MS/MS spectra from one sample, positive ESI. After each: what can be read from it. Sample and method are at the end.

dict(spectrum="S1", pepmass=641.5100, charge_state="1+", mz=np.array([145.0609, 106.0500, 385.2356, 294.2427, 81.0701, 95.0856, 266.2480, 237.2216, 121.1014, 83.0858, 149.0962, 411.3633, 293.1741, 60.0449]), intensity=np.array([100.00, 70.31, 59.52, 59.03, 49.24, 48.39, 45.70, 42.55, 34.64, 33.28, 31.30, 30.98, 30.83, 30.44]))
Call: Tentatively Topostin D (D640), CCCCCCCCCCCCCC(CC(=O)NCC(=O)NC(CO)C(=O)O)OC(=O)CCCCCCCCCCCC(C)C or a related isomer (C36H68N2O7, [M+H]+). Estimated probability 0.52. It comes off at 400 s.
Peak assignments: 60.0449: C2H6NO+; 81.0701: C6H9+; 83.0858: C6H11+; 95.0856: C7H11+; 106.0500: C3H8NO3+; 145.0609: C5H9N2O3+; 149.0962: C10H13O+; 237.2216: C16H29O+; 266.2480: C17H32NO+; 293.1741: C17H25O4+; 294.2427: C18H32NO2+; 385.2356: C19H33N2O6+

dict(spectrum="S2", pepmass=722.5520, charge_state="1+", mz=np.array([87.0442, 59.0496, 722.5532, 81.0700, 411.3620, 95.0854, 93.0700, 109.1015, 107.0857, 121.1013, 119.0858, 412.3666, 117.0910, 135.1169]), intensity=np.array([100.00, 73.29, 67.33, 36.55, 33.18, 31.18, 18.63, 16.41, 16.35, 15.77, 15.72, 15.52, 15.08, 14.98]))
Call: Tentatively the lipid HexCer 34:1;O2 (C40H77NO8, [M+Na]+). This ion alone may not settle the call. Estimated probability 0.54. It comes off at 405 s.
Peak assignments: 59.0496: C3H7O+; 81.0700: C6H9+; 87.0442: C4H7O2+; 93.0700: C7H9+; 95.0854: C7H11+; 107.0857: C8H11+; 109.1015: C8H13+; 117.0910: C6H13O2+; 119.0858: C9H11+; 135.1169: C10H15+; 411.3620: C27H48NaO+; 722.5532: precursor

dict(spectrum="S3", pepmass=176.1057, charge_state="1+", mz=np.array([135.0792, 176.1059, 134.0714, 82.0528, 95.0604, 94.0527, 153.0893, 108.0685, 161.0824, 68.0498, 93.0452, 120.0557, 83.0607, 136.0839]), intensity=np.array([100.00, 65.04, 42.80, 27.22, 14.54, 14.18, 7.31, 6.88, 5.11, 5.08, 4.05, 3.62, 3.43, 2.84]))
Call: Low-mass fragments fit 68.0498 C4H6N+. Formula: undetermined. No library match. It comes off at 402 s.

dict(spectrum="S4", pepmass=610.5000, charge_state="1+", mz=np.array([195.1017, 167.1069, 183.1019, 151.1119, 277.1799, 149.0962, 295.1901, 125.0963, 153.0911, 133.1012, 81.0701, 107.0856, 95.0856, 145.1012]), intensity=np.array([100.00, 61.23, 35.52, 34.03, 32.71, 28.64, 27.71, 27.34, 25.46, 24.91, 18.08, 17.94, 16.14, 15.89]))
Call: Low-mass fragments fit 145.1012 C11H13+, 107.0856 C8H11+, 95.0856 C7H11+, 81.0701 C6H9+. Candidate ion formulas, none certain: C36H68NO6+ 0.28. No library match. It comes off at 404 s.

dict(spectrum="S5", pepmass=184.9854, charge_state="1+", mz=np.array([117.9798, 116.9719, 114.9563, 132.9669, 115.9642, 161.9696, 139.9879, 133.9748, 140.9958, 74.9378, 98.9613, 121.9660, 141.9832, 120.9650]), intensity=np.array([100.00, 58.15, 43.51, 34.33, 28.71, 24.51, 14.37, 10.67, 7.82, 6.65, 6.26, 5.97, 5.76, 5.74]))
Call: Likely inorganic or metal-containing ion. Estimated probability 0.80. It comes off at 406 s.

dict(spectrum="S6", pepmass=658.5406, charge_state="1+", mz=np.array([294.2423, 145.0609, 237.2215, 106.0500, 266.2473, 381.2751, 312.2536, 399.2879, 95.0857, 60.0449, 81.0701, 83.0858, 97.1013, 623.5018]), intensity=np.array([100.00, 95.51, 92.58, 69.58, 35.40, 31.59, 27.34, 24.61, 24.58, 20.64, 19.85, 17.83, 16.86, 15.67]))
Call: Tentatively CCCCCCCCCCCCCCCCCCC(=O)OC(CCCCC)CCCCCC(=O)NCC(=O)NC(CO)C(=O)O or a related isomer (C36H68N2O7, [M+NH4]+). Estimated probability 0.52. It comes off at 404 s.
Peak assignments: 60.0449: C2H6NO+; 81.0701: C6H9+; 83.0858: C6H11+; 95.0857: C7H11+; 97.1013: C7H13+; 106.0500: C3H8NO3+; 145.0609: C5H9N2O3+; 237.2215: C16H29O+; 266.2473: C17H32NO+; 294.2423: C18H32NO2+; 312.2536: C18H34NO3+; 399.2879: C21H39N2O5+; 623.5018: C36H67N2O6+ (H2O + NH3 lost)

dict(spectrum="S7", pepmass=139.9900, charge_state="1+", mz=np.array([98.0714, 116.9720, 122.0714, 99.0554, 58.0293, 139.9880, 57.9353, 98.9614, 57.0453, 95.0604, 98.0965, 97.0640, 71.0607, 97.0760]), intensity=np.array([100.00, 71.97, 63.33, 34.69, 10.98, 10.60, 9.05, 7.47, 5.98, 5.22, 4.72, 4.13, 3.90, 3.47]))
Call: Formula: undetermined. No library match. It comes off at 402 s.

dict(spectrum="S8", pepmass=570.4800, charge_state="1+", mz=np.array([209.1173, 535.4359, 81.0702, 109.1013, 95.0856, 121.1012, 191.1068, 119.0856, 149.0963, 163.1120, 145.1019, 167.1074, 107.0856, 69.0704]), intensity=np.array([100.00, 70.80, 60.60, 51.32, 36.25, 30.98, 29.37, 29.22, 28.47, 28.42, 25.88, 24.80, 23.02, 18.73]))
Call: Low-mass fragments fit 145.1019 C11H13+, 119.0856 C9H11+, 109.1013 C8H13+, 107.0856 C8H11+, 95.0856 C7H11+, 81.0702 C6H9+, 69.0704 C5H9+. Formula: undetermined. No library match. It comes off at 400 s.

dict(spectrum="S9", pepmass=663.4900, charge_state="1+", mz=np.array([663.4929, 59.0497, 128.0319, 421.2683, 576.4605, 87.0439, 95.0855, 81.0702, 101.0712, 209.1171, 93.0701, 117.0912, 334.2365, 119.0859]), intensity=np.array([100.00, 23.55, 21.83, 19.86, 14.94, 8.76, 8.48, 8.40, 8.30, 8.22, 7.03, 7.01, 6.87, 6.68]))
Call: Likely formula C36H68N2O7 ([M+Na]+, ion C36H68N2NaO7+). This ion alone may not settle the call. Estimated probability 0.81. It comes off at 403 s.
Peak assignments: 59.0497: C3H7O+; 81.0702: C6H9+; 87.0439: C4H7O2+; 93.0701: C7H9+; 95.0855: C7H11+; 101.0712: C4H9N2O+; 117.0912: C6H13O2+; 119.0859: C9H11+; 128.0319: C3H7NNaO3+; 209.1171: C12H17O3+; 421.2683: C21H38N2NaO5+; 663.4929: precursor

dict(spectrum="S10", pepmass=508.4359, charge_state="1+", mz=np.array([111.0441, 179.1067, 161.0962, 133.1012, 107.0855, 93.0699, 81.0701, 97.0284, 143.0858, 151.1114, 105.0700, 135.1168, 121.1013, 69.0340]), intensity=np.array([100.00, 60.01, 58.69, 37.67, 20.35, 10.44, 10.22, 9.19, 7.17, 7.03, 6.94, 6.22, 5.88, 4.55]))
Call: Likely formula C31H54O4 ([M+NH4]+, ion C31H58NO4+). Estimated probability 0.84. It comes off at 405 s.
Peak assignments: 69.0340: C4H5O+; 81.0701: C6H9+; 93.0699: C7H9+; 97.0284: C5H5O2+; 105.0700: C8H9+; 107.0855: C8H11+; 111.0441: C6H7O2+; 135.1168: C10H15+; 143.0858: C11H11+; 151.1114: C10H15O+; 161.0962: C11H13O+; 179.1067: C11H15O2+

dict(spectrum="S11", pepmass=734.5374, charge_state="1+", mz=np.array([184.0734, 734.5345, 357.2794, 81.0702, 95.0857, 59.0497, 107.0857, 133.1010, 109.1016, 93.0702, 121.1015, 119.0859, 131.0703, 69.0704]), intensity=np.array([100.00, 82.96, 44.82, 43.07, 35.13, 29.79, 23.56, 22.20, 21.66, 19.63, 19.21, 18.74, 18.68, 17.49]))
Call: Low-mass fragments fit 119.0859 C9H11+, 109.1016 C8H13+, 107.0857 C8H11+, 95.0857 C7H11+, 93.0702 C7H9+, 81.0702 C6H9+, 69.0704 C5H9+, 59.0497 C3H7O+. Candidate ion formulas, none certain: C46H72NO6+ 0.11. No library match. It comes off at 400 s.

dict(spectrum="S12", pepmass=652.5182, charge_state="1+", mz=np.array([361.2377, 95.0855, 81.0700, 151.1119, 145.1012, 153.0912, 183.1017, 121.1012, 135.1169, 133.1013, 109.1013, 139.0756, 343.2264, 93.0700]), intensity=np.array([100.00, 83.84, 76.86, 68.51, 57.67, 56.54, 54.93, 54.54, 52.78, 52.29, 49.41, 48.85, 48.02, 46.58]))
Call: Likely formula C38H66O7 ([M+NH4]+, ion C38H70NO7+). Estimated probability 0.71. It comes off at 399 s.
Peak assignments: 81.0700: C6H9+; 93.0700: C7H9+; 95.0855: C7H11+; 109.1013: C8H13+; 135.1169: C10H15+; 139.0756: C8H11O2+; 145.1012: C11H13+; 151.1119: C10H15O+; 153.0912: C9H13O2+; 183.1017: C10H15O3+; 343.2264: C22H31O3+

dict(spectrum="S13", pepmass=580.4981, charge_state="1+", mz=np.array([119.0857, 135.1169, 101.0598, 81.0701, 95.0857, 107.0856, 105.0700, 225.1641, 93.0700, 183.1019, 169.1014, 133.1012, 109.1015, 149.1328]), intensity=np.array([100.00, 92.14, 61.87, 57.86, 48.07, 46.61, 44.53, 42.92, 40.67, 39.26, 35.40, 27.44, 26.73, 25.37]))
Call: Low-mass fragments fit 169.1014 C13H13+, 149.1328 C11H17+, 135.1169 C10H15+, 119.0857 C9H11+, 109.1015 C8H13+, 107.0856 C8H11+, 105.0700 C8H9+, 95.0857 C7H11+, 93.0700 C7H9+, 81.0701 C6H9+. Formula: undetermined. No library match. It comes off at 402 s.

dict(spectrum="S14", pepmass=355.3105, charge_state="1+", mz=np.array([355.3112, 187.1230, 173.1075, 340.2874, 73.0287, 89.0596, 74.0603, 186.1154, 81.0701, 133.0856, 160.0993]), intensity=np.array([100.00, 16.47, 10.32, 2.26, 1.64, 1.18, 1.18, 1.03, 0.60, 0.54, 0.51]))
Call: Ion formula probably C24H39N2+. Estimated probability 0.51. It comes off at 407 s.
Peak assignments: 173.1075: C11H13N2+; 187.1230: C12H15N2+; 340.2874: C23H36N2+•; 355.3112: precursor

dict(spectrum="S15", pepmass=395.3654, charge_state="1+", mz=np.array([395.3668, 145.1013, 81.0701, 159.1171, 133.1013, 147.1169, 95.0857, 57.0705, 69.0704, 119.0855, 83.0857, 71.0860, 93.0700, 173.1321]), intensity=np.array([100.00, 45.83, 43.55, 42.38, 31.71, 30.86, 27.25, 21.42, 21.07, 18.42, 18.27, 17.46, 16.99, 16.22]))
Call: Likely formula C29H50O2 ([M+H-2H2O]+, ion C29H47+). Estimated probability 0.86. It comes off at 399 s.
Peak assignments: 57.0705: C4H9+; 69.0704: C5H9+; 71.0860: C5H11+; 81.0701: C6H9+; 83.0857: C6H11+; 93.0700: C7H9+; 95.0857: C7H11+; 119.0855: C9H11+; 145.1013: C11H13+; 147.1169: C11H15+; 159.1171: C12H15+; 173.1321: C13H17+; 395.3668: precursor

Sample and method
Source: Homo sapiens
MS platform: Q Exactive
Preparation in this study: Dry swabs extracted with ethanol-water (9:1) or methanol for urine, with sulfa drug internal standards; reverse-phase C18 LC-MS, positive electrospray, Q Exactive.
Sample metadata: clinical group: healthy; material: feces; extract: ethanol-water (9:1); method: C18 positive ESI, Q Exactive
Study: Amerindians UrbanizationGradient
